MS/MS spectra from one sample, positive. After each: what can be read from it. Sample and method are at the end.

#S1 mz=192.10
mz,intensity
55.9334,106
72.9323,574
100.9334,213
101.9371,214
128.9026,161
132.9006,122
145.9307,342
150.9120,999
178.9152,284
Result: Likely inorganic or metal-containing ion. A better scan would help confirm this. Eluted at 6.4 min.

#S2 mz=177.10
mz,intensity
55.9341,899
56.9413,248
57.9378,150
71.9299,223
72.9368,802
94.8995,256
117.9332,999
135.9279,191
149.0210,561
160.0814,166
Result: Likely inorganic or metal-containing ion. A better scan would help confirm this. Eluted at 6.5 min.

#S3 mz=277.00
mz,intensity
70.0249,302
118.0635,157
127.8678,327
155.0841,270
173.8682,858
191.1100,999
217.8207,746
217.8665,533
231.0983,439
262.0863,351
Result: Likely inorganic or metal-containing ion. A better scan would help confirm this. Eluted at 6.4 min.

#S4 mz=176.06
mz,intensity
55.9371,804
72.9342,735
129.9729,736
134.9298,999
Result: Likely inorganic or metal-containing ion. A better scan would help confirm this. Eluted at 6.4 min.

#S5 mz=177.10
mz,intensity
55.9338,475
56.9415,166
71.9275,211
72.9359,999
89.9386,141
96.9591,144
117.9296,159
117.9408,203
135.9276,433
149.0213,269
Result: Likely inorganic or metal-containing ion. A better scan would help confirm this. Eluted at 6.4 min.

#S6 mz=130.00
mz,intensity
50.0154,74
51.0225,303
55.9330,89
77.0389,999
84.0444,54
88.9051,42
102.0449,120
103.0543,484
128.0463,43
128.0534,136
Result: Likely inorganic or metal-containing ion. A better scan would help confirm this. Eluted at 6.5 min.

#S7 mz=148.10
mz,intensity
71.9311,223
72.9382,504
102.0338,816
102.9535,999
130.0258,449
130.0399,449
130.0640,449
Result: Likely inorganic or metal-containing ion. A better scan would help confirm this. Eluted at 6.5 min.

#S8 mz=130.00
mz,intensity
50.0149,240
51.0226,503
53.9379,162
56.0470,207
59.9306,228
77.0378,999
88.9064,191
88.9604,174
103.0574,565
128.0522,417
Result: Likely inorganic or metal-containing ion. A better scan would help confirm this. Eluted at 6.4 min.

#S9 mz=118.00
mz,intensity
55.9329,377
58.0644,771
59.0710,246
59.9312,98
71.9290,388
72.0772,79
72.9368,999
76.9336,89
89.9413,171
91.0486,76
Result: Likely inorganic or metal-containing ion. Eluted at 6.5 min.

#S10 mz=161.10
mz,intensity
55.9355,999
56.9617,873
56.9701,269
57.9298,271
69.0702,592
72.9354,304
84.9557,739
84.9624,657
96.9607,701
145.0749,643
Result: Likely inorganic or metal-containing ion. A better scan would help confirm this. Eluted at 6.5 min.

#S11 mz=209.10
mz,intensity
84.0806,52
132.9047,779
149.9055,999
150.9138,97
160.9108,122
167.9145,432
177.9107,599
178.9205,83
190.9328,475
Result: Likely inorganic or metal-containing ion. Eluted at 6.4 min.

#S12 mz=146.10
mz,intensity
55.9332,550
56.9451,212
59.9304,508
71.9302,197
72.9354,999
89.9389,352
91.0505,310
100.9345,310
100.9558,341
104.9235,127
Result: Likely inorganic or metal-containing ion. Eluted at 6.5 min.

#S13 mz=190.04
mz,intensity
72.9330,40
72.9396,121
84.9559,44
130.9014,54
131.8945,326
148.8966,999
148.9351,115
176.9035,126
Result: Likely inorganic or metal-containing ion. Eluted at 6.4 min.

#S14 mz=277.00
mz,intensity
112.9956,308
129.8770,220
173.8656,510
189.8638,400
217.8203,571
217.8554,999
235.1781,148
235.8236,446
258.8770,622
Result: Likely inorganic or metal-containing ion. A better scan would help confirm this. Eluted at 6.4 min.

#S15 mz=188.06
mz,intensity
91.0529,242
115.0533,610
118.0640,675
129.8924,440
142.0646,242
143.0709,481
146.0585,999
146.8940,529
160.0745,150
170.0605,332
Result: Likely inorganic or metal-containing ion. A better scan would help confirm this. Eluted at 6.5 min.

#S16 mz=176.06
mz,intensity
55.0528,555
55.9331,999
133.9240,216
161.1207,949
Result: Likely inorganic or metal-containing ion. A better scan would help confirm this. The spectrum may be mixed. Eluted at 6.5 min.

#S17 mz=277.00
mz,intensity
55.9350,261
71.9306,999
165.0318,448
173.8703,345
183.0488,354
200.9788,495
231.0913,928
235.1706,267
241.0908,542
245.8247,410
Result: Likely inorganic or metal-containing ion. A better scan would help confirm this. Eluted at 6.5 min.

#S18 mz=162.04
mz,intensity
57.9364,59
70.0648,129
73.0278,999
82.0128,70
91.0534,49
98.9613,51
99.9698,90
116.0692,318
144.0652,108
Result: No confident match or formula. Eluted at 6.5 min.

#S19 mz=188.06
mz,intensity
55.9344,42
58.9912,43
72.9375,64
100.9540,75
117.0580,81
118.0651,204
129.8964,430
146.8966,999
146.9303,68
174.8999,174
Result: Likely inorganic or metal-containing ion. Eluted at 6.4 min.

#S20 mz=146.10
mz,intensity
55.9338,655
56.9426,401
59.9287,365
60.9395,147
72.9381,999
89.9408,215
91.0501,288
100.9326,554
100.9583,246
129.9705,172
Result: Likely inorganic or metal-containing ion. Eluted at 6.4 min.

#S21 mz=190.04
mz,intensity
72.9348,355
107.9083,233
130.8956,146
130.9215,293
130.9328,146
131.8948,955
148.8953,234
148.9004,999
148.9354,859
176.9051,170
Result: Likely inorganic or metal-containing ion. Eluted at 6.5 min.

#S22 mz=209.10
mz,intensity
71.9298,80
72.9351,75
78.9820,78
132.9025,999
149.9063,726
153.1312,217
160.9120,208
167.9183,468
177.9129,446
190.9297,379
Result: Likely inorganic or metal-containing ion. Eluted at 6.5 min.

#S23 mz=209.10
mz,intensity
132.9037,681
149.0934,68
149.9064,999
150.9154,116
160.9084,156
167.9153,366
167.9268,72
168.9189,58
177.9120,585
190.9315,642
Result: Likely inorganic or metal-containing ion. The spectrum may be mixed. Eluted at 6.5 min.

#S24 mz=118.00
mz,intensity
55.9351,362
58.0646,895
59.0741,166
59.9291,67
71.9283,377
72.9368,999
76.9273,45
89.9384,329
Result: Likely inorganic or metal-containing ion. Eluted at 6.4 min.

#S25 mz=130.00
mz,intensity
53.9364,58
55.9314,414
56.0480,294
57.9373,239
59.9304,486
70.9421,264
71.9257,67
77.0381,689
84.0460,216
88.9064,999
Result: Likely inorganic or metal-containing ion. Eluted at 6.4 min.

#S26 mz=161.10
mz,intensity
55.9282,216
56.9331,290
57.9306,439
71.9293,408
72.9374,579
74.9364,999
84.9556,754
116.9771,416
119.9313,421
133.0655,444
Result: Likely inorganic or metal-containing ion. A better scan would help confirm this. Eluted at 6.4 min.

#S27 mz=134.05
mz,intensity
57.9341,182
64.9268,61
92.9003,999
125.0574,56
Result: Likely inorganic or metal-containing ion. Eluted at 6.4 min.

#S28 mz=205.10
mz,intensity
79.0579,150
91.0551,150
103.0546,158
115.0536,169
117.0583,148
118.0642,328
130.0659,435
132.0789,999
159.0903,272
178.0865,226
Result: Unknown. The spectrum may be mixed. Eluted at 6.4 min.

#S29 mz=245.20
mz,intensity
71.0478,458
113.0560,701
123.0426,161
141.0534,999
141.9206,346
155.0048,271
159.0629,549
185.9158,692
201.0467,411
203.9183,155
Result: Likely inorganic or metal-containing ion. A better scan would help confirm this. Eluted at 6.4 min.

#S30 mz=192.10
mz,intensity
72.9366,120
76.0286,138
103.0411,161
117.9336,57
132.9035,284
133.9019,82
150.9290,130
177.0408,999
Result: Likely inorganic or metal-containing ion. A better scan would help confirm this. Eluted at 6.5 min.

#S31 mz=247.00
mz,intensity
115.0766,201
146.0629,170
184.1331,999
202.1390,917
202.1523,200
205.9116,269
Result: Likely inorganic or metal-containing ion. A better scan would help confirm this. Eluted at 6.5 min.

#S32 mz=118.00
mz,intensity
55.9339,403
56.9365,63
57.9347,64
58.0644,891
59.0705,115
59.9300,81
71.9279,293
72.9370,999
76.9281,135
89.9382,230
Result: Likely inorganic or metal-containing ion. Eluted at 6.4 min.

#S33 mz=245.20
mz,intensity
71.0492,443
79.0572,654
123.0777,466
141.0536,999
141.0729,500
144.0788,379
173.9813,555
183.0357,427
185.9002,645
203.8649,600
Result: Likely inorganic or metal-containing ion. A better scan would help confirm this. Eluted at 6.5 min.

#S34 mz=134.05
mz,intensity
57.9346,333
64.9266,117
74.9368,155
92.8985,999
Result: Likely inorganic or metal-containing ion. Eluted at 6.5 min.

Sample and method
Source: Mus musculus
MS platform: ABI Sciex 5600 TripleTOF
Treatment: PCB126
Genotype: wild type
Material: serum
Run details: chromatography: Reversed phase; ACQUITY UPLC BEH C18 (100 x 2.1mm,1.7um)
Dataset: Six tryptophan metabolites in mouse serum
